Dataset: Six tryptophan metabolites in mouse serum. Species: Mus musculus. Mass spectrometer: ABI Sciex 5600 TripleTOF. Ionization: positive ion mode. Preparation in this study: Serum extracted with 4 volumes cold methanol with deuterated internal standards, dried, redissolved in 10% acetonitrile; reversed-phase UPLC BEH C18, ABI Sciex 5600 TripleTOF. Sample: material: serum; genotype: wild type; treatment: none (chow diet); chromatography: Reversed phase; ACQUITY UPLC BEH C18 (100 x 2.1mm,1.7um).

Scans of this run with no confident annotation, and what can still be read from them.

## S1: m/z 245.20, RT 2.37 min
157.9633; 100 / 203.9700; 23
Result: Reads as inorganic or metal-containing ion. A better scan would help confirm this.

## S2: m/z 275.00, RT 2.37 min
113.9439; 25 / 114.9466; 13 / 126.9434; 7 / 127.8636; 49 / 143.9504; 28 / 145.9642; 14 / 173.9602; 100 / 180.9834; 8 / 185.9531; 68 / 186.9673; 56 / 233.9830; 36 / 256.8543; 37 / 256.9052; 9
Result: Reads as inorganic or metal-containing ion. A better scan would help confirm this.

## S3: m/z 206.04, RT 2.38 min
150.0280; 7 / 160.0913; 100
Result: Reads as inorganic or metal-containing ion. A better scan would help confirm this.

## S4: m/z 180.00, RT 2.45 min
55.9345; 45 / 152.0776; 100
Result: Reads as inorganic or metal-containing ion. A better scan would help confirm this.

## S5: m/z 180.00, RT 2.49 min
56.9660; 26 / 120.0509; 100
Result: Reads as inorganic or metal-containing ion. A better scan would help confirm this.

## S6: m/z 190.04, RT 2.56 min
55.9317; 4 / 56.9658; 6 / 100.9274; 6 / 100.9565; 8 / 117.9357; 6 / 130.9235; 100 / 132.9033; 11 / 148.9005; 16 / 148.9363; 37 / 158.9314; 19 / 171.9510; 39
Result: Reads as inorganic or metal-containing ion.

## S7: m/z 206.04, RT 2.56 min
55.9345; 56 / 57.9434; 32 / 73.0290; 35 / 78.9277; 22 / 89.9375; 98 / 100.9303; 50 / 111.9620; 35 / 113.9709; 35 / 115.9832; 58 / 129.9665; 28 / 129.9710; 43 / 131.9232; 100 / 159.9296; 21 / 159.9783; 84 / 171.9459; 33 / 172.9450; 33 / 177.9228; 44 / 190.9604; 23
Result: Reads as inorganic or metal-containing ion. A better scan would help confirm this. The spectrum may be mixed.

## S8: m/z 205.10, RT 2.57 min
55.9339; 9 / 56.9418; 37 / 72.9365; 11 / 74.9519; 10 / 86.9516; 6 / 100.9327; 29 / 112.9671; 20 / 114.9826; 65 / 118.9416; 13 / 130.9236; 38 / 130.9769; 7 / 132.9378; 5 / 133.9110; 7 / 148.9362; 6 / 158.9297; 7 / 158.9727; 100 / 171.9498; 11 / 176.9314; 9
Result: Reads as inorganic or metal-containing ion.

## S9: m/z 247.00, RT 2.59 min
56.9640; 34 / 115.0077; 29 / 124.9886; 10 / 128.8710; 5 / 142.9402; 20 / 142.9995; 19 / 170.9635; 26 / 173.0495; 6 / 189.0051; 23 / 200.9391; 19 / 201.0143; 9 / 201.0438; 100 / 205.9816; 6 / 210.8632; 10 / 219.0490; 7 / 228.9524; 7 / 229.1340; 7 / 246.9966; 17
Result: Reads as inorganic or metal-containing ion. A better scan would help confirm this.

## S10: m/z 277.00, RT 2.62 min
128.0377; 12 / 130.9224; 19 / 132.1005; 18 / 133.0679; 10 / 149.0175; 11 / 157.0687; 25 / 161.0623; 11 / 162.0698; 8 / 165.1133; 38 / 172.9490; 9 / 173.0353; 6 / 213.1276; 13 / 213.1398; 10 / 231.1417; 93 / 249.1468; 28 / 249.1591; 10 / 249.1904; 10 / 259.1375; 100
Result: Reads as inorganic or metal-containing ion. A better scan would help confirm this. The spectrum may be mixed.

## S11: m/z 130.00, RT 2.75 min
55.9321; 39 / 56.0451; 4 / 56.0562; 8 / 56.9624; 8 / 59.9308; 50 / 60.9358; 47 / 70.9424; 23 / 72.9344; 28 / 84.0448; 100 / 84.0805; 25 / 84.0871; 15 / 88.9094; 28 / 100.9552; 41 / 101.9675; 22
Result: Reads as inorganic or metal-containing ion. A better scan would help confirm this.

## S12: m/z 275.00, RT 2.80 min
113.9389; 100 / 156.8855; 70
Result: Reads as inorganic or metal-containing ion. A better scan would help confirm this.

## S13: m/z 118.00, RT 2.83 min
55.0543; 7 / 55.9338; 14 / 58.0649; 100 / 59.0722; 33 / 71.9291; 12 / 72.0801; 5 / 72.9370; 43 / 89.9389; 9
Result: Reads as inorganic or metal-containing ion.

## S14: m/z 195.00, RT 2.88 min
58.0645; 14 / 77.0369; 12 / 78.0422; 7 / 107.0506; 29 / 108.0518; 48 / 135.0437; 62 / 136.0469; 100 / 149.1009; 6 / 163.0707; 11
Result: Reads as inorganic or metal-containing ion. A better scan would help confirm this.

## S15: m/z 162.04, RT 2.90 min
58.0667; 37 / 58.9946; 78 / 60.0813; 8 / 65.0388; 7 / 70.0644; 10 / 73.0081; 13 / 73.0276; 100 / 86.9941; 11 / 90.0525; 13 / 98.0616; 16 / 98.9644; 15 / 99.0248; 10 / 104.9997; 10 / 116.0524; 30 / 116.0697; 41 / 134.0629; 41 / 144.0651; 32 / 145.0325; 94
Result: No annotation.

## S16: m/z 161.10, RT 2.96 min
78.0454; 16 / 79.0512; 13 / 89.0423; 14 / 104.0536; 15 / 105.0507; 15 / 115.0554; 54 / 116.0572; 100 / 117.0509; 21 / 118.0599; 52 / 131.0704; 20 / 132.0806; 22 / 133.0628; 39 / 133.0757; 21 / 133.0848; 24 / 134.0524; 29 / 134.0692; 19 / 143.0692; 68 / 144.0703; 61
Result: Reads as inorganic or metal-containing ion. A better scan would help confirm this.

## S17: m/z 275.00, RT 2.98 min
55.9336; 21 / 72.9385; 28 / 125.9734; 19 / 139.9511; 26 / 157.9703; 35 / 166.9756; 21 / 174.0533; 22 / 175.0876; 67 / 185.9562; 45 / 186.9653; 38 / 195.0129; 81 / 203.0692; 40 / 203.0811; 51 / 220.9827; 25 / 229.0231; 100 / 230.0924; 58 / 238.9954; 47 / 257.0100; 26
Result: Reads as inorganic or metal-containing ion. A better scan would help confirm this.

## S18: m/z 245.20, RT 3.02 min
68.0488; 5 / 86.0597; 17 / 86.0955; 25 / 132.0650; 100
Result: Reads as inorganic or metal-containing ion. A better scan would help confirm this.

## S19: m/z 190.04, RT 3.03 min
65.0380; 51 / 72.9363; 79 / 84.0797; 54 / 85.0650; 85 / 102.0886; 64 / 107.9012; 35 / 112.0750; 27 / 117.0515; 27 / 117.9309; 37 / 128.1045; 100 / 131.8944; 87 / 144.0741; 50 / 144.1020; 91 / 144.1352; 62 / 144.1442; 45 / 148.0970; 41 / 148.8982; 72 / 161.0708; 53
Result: Reads as inorganic or metal-containing ion. A better scan would help confirm this.

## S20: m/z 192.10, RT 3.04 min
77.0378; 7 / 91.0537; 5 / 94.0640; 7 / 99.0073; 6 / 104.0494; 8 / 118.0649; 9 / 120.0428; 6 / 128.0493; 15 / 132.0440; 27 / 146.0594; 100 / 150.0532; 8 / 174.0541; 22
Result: Fragments with one fitting formula: 132.0440 C8H6NO+, 118.0649 C8H8N+, 104.0494 C7H6N+.

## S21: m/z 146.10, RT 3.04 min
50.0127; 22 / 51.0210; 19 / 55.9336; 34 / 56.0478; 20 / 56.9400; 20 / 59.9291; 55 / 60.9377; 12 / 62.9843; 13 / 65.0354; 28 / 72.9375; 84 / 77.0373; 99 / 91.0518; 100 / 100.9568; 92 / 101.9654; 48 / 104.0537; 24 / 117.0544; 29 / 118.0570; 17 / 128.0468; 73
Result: Reads as inorganic or metal-containing ion. A better scan would help confirm this.

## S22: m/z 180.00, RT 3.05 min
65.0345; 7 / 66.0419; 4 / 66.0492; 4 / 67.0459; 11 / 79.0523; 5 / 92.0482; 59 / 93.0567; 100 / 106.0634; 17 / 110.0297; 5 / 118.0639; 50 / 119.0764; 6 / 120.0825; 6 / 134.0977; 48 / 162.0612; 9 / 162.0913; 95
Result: Reads as inorganic or metal-containing ion. A better scan would help confirm this.

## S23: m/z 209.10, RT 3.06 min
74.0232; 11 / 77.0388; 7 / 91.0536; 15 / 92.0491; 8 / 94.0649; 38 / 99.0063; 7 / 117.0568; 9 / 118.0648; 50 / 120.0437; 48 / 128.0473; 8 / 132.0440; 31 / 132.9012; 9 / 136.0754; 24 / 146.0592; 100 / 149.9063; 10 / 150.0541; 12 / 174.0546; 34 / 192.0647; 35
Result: Reads as inorganic or metal-containing ion. A better scan would help confirm this.

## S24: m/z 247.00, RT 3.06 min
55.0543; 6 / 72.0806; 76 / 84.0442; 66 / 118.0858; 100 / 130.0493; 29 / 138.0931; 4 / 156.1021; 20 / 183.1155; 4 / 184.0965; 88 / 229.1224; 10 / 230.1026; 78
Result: Fragments with one fitting formula: 84.0442 C4H6NO+, 55.0543 C4H7+. Often a marker: 84.0442 (glutamate or glutamine fragment); isomers are possible.

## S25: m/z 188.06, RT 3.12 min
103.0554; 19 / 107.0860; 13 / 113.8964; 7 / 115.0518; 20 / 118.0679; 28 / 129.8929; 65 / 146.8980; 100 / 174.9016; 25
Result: Reads as inorganic or metal-containing ion.
